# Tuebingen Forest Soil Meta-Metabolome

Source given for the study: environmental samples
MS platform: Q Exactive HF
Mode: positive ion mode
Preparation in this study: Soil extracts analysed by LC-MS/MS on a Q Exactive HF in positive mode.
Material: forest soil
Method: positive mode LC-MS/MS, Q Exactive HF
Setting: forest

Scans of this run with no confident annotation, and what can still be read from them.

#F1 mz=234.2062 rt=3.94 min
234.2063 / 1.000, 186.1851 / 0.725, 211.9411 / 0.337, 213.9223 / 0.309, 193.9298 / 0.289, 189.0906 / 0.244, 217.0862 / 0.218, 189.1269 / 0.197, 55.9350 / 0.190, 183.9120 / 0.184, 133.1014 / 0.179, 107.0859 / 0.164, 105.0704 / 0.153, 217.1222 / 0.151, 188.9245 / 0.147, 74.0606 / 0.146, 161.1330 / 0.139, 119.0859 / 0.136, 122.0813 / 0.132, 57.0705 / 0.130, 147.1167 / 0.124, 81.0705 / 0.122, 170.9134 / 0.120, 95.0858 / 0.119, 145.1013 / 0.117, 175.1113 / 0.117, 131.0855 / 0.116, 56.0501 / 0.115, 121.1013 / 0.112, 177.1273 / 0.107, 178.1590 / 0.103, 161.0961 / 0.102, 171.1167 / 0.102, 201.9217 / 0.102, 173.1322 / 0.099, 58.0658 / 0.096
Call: Best ion formula, uncertain: C12H28NO3+. Some main peaks are unassigned, so the spectrum may be mixed.

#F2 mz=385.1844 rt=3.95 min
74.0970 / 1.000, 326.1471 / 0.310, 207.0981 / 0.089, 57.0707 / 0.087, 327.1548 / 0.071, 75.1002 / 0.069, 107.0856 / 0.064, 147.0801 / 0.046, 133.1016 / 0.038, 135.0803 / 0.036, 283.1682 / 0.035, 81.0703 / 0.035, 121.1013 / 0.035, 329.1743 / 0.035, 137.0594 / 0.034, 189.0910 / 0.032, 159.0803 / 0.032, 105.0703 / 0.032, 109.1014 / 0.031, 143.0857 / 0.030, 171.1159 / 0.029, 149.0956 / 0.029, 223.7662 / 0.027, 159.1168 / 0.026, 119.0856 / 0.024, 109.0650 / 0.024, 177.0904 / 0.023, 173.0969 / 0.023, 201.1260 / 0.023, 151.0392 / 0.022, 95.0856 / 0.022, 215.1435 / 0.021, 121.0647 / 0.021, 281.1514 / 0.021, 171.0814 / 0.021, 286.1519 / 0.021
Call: Candidate ion formulas, none certain: C13H30N4O7P+, score 0.18. By mass alone: 107.0856 C8H11+, 74.0970 C4H12N+.

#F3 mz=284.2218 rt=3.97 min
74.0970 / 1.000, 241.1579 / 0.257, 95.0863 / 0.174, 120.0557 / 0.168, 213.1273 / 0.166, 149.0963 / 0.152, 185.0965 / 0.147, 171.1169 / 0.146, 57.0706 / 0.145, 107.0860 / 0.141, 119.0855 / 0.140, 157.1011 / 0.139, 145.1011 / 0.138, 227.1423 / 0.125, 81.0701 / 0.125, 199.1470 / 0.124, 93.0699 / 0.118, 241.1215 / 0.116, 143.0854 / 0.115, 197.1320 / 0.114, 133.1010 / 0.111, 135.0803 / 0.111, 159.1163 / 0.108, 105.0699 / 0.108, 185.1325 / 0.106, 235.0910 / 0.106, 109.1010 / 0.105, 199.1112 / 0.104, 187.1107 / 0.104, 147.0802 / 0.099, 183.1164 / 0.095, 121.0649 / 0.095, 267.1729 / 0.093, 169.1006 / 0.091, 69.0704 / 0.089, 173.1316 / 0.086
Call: Best ion formula, uncertain: C16H30NO3+.
Peak formulas, by exact mass: 57.0706 C4H9+; 69.0704 C5H9+; 81.0701 C6H9+; 93.0699 C7H9+; 95.0863 C7H11+; 105.0699 C8H9+; 107.0860 C8H11+; 109.1010 C8H13+; 119.0855 C9H11+; 121.0649 C8H9O+; 135.0803 C9H11O+; 143.0854 C11H11+; 171.1169 C13H15+; 185.1325 C14H17+ loss of C2H13NO3

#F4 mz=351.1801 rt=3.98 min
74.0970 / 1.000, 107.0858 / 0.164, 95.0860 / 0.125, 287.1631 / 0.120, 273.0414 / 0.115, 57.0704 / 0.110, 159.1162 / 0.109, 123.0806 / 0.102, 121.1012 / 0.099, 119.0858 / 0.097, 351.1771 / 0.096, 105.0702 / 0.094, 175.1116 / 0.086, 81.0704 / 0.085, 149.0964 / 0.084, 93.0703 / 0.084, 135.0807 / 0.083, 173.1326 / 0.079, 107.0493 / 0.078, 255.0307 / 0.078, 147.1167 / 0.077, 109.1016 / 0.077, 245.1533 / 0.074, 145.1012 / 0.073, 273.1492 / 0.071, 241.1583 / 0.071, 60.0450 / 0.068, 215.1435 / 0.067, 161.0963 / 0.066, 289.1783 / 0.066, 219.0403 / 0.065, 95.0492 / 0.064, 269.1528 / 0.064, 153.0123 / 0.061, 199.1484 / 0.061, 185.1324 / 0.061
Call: Likely formula C19H26O6 ([M+H]+, ion C19H27O6+). Some main peaks are unassigned, so the spectrum may be mixed.

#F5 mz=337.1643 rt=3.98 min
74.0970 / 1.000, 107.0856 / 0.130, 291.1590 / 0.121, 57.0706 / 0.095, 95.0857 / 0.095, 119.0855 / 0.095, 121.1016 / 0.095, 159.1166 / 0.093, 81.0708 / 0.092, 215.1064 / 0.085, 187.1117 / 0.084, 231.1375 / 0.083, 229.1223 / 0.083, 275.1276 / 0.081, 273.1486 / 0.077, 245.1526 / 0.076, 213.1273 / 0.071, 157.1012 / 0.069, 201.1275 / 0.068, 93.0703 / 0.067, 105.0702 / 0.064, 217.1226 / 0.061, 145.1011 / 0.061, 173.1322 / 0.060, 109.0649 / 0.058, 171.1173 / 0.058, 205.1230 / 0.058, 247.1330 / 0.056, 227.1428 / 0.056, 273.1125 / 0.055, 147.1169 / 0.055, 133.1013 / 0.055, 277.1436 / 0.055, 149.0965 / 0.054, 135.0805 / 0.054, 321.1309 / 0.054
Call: Likely formula C18H24O6 ([M+H]+, ion C18H25O6+). Some main peaks are unassigned, so the spectrum may be mixed.

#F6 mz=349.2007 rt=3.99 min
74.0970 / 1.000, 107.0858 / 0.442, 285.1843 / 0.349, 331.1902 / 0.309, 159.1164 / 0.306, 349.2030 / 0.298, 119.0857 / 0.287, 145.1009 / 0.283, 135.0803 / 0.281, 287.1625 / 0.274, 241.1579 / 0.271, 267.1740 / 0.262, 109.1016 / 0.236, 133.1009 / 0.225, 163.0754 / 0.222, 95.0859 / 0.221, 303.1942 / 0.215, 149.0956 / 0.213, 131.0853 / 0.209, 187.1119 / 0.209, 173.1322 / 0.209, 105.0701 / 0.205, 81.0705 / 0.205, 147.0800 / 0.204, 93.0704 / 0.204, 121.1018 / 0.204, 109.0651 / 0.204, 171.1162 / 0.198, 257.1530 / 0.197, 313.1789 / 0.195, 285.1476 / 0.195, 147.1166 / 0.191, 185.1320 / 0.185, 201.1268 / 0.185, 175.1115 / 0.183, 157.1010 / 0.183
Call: Likely formula C20H28O5 ([M+H]+, ion C20H29O5+).
Peak formulas, by exact mass: 81.0705 C6H9+; 93.0704 C7H9+; 95.0859 C7H11+; 105.0701 C8H9+; 107.0858 C8H11+; 109.0651 C7H9O+; 109.1016 C8H13+; 119.0857 C9H11+; 135.0803 C9H11O+; 157.1010 C12H13+; 163.0754 C10H11O2+; 171.1162 C13H15+; 173.1322 C13H17+; 175.1115 C12H15O+; 185.1320 C14H17+; 187.1119 C13H15O+; 201.1268 C14H17O+; 257.1530 C17H21O2+ loss of C3H8O3; 267.1740 C19H23O+ loss of CH6O4; 331.1902 C20H27O4+ loss of H2O; 349.2030 precursor

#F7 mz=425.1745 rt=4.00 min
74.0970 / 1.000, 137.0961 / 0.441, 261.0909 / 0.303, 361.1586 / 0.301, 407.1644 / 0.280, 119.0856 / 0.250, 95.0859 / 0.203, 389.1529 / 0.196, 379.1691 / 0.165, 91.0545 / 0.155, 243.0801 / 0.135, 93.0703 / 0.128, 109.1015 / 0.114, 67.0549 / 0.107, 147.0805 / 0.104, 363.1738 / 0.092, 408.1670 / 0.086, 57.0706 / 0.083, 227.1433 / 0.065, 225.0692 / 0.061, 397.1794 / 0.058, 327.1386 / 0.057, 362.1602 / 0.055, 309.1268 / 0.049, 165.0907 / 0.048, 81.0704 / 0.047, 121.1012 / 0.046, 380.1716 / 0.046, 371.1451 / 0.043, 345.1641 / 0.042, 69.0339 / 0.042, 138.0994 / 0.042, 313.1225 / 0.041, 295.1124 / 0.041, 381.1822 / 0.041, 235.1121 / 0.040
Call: Candidate ion formulas, none certain: C20H29N2O6S+, score 0.22. Precursor loses H2O to 407.1644, CH2O2 to 379.1691, CH2O2 + H2O to 361.1586. By mass alone: 137.0961 C9H13O+, 119.0856 C9H11+, 109.1015 C8H13+, 95.0859 C7H11+, 93.0703 C7H9+, 91.0545 C7H7+, 74.0970 C4H12N+. Commonly read as 91.0545 (benzyl or tropylium), though other structures fit.

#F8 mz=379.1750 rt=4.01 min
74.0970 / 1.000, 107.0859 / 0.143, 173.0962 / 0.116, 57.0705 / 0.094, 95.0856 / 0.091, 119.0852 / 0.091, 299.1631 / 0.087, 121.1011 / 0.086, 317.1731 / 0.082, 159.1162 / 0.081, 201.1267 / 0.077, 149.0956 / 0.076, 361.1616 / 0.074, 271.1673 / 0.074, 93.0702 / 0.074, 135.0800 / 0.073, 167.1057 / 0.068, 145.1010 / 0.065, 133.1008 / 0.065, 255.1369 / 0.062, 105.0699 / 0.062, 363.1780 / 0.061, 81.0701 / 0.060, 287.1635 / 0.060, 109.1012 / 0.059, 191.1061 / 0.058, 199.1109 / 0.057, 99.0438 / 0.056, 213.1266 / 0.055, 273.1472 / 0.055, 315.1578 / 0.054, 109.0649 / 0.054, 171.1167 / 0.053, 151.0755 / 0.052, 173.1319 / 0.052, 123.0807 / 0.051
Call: Likely formula C20H26O7 ([M+H]+, ion C20H27O7+). Some main peaks are unassigned, so the spectrum may be mixed.

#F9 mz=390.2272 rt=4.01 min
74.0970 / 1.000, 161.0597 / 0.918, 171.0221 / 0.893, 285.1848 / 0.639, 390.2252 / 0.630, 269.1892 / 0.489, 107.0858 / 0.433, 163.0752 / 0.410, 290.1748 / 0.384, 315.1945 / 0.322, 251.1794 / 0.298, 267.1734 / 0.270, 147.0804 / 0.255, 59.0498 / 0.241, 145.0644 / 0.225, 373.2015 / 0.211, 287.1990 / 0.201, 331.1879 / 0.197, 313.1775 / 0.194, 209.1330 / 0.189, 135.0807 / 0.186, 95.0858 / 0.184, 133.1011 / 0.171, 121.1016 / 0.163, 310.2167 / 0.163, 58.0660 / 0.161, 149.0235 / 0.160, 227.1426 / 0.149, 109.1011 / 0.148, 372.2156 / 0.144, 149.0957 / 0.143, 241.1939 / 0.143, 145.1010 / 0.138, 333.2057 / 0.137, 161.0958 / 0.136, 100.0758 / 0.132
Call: Precursor loses NH3 to 373.2015. By mass alone: 135.0807 C9H11O+, 109.1011 C8H13+, 107.0858 C8H11+, 100.0758 C5H10NO+, 95.0858 C7H11+, 74.0970 C4H12N+.

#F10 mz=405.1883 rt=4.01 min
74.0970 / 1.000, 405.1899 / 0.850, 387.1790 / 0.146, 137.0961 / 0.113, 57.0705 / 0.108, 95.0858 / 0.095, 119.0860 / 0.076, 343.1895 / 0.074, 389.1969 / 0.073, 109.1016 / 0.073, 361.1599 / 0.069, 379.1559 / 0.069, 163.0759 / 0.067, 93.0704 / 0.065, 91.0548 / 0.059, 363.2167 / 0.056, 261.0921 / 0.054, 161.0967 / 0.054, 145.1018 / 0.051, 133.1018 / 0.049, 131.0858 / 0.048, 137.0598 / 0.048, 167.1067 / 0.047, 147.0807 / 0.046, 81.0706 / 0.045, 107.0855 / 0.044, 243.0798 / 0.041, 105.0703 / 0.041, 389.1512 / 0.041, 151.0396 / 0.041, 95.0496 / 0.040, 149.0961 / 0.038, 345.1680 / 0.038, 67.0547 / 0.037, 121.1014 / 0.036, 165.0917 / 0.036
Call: Best ion formula, uncertain: C20H30NaO7+.

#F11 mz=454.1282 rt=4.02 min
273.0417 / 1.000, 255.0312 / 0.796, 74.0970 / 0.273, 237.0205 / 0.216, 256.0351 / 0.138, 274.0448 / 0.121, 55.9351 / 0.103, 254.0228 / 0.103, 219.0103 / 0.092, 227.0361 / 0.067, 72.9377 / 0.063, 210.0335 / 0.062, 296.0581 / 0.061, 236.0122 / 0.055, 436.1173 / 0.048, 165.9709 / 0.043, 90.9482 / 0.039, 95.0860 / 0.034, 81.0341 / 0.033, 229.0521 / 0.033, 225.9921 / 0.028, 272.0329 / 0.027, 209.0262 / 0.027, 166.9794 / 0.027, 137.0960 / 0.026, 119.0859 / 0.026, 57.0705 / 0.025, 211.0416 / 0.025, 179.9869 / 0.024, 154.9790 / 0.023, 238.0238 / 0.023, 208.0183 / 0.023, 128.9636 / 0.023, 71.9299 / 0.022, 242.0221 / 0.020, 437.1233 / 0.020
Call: Candidate ion formulas, none certain: C19H24N3O8S+, score 0.63. The first would be C19H23N3O8S as [M+H]+. Under C19H24N3O8S+: peaks explained: 436.1173 C19H22N3O7S+, 254.0228 C9H8N3O4S+, 236.0122 C9H6N3O3S+, 74.0970 C4H12N+.

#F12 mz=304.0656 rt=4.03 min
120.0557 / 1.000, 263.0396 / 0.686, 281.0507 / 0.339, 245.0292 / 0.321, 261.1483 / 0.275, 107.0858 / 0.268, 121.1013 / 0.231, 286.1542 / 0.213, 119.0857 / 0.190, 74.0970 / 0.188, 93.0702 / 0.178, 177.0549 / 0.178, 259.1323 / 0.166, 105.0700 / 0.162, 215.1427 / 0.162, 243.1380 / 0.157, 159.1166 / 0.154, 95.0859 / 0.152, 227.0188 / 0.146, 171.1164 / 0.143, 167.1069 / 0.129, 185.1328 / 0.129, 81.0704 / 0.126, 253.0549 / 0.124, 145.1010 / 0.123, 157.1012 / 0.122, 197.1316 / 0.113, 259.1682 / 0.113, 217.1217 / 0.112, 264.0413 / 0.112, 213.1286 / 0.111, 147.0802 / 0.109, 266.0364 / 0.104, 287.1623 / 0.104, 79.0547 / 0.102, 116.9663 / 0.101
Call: By mass alone: 157.1012 C12H13+, 120.0557 C6H6N3+, 119.0857 C9H11+, 107.0858 C8H11+, 105.0700 C8H9+, 95.0859 C7H11+, 93.0702 C7H9+, 81.0704 C6H9+, 79.0547 C6H7+, 74.0970 C4H12N+.

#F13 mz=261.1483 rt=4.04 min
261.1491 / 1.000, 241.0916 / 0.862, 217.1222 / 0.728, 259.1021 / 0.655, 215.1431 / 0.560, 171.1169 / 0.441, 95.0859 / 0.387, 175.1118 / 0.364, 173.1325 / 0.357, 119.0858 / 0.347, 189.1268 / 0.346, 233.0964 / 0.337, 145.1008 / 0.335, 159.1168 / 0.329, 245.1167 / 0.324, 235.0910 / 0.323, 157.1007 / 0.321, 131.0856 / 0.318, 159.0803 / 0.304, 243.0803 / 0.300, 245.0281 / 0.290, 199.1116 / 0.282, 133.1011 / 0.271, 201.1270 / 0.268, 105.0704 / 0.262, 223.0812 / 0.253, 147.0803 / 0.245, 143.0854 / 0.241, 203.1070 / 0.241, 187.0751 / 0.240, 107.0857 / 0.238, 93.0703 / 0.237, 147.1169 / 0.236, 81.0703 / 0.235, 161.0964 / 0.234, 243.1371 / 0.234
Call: The ion is C16H21O3+.
Peak formulas, by exact mass: 81.0703 C6H9+; 93.0703 C7H9+; 95.0859 C7H11+; 105.0704 C8H9+; 107.0857 C8H11+; 119.0858 C9H11+; 143.0854 C11H11+; 157.1007 C12H13+; 159.0803 C11H11O+; 161.0964 C11H13O+; 171.1169 C13H15+ loss of C3H6O3; 173.1325 C13H17+ loss of C3H4O3; 175.1118 C12H15O+ loss of C4H6O2; 187.0751 C12H11O2+ loss of C4H10O; 189.1268 C13H17O+ loss of C3H4O2; 199.1116 C14H15O+ loss of C2H6O2; 201.1270 C14H17O+ loss of C2H4O2; 203.1070 C13H15O2+ loss of C3H6O; 215.1431 C15H19O+ loss of CH2O2; 217.1222 C14H17O2+ loss of C2H4O; 245.1167 C15H17O3+ loss of CH4; 261.1491 precursor

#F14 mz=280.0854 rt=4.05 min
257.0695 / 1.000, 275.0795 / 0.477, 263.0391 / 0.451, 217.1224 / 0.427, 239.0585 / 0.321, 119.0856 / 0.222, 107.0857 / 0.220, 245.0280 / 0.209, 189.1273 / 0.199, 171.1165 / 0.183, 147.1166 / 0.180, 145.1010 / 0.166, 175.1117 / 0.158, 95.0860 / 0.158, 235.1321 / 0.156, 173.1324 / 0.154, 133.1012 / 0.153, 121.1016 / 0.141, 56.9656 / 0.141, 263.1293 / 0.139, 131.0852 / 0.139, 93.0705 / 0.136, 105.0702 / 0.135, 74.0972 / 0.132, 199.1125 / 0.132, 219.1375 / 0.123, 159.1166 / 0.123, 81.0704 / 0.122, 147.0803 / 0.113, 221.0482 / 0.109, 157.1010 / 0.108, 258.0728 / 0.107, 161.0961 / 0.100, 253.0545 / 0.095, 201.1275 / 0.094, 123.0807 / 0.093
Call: By mass alone: 161.0961 C11H13O+, 123.0807 C8H11O+, 119.0856 C9H11+, 107.0857 C8H11+, 105.0702 C8H9+, 95.0860 C7H11+, 93.0705 C7H9+, 81.0704 C6H9+.

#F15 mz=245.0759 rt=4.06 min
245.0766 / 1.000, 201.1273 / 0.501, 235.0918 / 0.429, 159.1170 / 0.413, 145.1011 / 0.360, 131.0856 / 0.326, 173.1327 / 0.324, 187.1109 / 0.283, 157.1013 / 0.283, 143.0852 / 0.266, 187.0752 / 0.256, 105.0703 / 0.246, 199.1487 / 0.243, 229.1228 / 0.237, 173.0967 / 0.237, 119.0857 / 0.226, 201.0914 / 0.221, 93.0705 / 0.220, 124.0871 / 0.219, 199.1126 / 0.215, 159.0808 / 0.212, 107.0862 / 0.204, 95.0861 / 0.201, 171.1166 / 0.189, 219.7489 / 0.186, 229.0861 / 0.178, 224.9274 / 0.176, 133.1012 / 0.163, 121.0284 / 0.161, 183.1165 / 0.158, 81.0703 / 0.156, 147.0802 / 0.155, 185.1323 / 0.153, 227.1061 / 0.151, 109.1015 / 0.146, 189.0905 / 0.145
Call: By mass alone: 157.1013 C12H13+, 124.0871 C6H10N3+, 119.0857 C9H11+, 105.0703 C8H9+, 93.0705 C7H9+.

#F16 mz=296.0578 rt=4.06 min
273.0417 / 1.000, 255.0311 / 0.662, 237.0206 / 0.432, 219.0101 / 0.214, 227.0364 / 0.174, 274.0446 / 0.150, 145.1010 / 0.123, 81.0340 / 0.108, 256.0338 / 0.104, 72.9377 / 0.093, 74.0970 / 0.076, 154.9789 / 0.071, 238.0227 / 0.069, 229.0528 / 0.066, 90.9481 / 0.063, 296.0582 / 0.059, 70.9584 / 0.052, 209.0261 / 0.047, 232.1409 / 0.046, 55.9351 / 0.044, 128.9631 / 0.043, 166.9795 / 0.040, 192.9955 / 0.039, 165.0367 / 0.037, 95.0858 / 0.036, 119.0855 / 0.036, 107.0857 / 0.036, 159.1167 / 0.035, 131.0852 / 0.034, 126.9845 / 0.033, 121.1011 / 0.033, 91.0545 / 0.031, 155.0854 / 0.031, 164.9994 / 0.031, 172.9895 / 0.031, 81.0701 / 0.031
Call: Probably not a sample metabolite as such: iron adduct ion, FeC12H18NO4+.
